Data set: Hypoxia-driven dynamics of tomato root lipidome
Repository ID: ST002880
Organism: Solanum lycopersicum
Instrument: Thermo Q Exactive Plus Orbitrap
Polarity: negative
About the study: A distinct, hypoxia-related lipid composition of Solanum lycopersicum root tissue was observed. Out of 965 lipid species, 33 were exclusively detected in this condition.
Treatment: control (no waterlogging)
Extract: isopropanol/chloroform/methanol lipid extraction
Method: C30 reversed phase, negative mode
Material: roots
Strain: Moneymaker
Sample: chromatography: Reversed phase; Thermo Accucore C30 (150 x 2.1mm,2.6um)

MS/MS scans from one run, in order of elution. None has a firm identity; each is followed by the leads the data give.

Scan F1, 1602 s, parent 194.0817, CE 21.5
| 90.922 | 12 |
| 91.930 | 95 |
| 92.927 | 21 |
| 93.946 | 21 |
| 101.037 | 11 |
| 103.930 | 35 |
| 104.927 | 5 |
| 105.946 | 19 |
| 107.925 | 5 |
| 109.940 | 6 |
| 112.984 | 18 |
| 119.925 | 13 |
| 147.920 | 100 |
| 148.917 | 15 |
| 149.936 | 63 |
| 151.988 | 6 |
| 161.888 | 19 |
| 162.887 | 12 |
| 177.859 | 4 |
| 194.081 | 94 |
Likely inorganic or metal-containing ion. The spectrum may be mixed.

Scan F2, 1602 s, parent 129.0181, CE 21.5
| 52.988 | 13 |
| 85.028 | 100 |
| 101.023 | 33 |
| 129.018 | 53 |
Likely inorganic or metal-containing ion. A better scan would help confirm this. The spectrum may be mixed.

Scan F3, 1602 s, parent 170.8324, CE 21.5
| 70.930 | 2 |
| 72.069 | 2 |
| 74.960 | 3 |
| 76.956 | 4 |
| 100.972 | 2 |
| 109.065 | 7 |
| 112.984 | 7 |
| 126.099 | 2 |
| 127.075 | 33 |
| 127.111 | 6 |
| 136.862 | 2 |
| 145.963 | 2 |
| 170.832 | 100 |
Likely inorganic or metal-containing ion. The spectrum may be mixed.

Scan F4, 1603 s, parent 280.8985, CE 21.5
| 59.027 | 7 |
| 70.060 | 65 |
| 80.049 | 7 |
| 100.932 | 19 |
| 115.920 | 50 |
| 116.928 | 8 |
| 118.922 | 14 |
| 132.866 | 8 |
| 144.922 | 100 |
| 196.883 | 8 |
Likely inorganic or metal-containing ion.

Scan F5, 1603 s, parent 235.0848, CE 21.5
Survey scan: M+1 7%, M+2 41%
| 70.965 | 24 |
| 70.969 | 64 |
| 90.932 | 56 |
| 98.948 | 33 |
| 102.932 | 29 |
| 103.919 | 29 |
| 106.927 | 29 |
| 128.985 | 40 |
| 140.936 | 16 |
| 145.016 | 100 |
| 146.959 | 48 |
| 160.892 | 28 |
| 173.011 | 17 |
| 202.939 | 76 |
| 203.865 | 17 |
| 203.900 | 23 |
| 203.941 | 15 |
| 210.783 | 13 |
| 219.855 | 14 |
Likely inorganic or metal-containing ion. A better scan would help confirm this.

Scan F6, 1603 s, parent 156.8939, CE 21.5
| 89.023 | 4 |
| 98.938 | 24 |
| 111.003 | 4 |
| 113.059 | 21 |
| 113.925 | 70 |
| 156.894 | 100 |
Likely inorganic or metal-containing ion. The spectrum may be mixed.

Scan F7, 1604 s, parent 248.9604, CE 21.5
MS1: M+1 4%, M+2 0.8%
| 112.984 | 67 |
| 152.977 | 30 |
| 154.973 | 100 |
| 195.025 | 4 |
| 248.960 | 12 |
Likely inorganic or metal-containing ion.

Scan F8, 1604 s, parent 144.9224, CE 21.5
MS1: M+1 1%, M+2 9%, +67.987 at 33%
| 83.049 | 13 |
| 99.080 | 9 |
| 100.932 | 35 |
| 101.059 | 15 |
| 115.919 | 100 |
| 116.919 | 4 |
Likely inorganic or metal-containing ion.

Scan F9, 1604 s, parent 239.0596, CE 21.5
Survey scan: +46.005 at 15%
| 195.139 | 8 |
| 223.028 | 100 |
Formula candidates: C8H15O6S-, score 0.50. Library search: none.

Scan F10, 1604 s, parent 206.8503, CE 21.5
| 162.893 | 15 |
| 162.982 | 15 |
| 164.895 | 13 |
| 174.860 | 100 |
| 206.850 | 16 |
Likely inorganic or metal-containing ion. The spectrum may be mixed.

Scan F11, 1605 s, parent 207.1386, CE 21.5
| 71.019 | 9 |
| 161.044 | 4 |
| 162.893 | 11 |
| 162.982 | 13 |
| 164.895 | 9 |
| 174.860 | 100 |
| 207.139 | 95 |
Likely inorganic or metal-containing ion. The spectrum may be mixed.

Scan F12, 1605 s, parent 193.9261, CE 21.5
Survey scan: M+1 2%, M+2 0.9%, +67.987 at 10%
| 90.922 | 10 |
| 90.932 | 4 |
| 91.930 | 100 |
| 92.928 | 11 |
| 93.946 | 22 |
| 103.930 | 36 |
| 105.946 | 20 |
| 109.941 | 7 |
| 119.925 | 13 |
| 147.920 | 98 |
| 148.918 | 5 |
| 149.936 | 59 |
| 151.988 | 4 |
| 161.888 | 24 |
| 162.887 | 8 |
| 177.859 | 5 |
Likely inorganic or metal-containing ion.

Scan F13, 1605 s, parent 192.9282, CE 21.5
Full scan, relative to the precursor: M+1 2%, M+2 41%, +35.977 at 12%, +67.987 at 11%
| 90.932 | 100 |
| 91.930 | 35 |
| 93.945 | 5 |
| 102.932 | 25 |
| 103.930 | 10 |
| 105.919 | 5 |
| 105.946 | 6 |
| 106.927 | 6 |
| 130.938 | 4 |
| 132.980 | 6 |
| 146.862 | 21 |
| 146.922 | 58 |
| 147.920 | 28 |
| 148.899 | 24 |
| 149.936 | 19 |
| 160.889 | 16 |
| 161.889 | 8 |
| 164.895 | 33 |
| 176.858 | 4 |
Likely inorganic or metal-containing ion.

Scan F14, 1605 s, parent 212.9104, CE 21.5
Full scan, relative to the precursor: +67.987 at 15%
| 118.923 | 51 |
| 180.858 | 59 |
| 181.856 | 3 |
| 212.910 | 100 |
Likely inorganic or metal-containing ion.

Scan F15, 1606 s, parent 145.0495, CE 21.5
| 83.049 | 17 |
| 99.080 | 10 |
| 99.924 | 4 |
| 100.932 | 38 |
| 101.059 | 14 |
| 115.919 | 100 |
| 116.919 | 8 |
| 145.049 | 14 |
Likely inorganic or metal-containing ion. The spectrum may be mixed.

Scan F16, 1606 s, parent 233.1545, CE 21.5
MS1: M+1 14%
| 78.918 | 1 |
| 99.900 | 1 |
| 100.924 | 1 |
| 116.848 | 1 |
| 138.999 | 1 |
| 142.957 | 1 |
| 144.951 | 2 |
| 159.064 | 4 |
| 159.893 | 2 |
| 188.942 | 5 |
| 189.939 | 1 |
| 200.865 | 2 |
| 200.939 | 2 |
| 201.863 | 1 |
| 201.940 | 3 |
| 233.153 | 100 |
Likely inorganic or metal-containing ion. A better scan would help confirm this.

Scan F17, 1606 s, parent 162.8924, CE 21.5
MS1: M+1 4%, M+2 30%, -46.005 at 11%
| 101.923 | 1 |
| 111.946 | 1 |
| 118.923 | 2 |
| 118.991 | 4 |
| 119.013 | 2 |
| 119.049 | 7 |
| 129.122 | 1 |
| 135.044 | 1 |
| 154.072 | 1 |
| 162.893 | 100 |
Likely inorganic or metal-containing ion. A better scan would help confirm this.

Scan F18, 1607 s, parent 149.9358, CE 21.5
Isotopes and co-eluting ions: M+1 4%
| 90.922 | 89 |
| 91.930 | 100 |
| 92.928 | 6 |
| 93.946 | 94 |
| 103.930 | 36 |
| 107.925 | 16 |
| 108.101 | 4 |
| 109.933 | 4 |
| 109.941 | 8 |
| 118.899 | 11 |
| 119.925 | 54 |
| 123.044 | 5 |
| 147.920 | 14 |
Likely inorganic or metal-containing ion.

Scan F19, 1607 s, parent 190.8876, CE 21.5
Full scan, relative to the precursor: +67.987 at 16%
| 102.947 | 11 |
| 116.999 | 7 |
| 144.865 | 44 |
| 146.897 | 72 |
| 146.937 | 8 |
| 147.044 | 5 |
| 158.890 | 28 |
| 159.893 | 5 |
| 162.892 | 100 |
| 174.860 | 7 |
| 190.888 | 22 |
Likely inorganic or metal-containing ion.

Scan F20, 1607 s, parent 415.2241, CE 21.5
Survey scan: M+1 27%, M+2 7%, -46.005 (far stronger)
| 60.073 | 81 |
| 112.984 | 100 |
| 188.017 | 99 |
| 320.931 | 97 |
Ion formula probably C23H31N2O5-. This ion alone may not settle the call. Much of the strong signal is not assigned to this ion.

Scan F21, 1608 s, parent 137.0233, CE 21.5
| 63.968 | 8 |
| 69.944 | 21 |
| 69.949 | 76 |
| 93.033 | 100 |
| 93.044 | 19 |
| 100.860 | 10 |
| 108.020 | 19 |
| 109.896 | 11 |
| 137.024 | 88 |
Neutral losses: CO2 to 93.033. No confident formula. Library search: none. The spectrum may be mixed.

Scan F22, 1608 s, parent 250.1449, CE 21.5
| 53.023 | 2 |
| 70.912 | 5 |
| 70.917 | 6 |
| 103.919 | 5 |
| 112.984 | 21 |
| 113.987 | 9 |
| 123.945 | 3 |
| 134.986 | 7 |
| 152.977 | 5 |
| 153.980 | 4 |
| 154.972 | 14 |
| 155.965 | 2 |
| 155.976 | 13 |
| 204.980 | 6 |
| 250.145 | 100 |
Likely inorganic or metal-containing ion. The spectrum may be mixed.
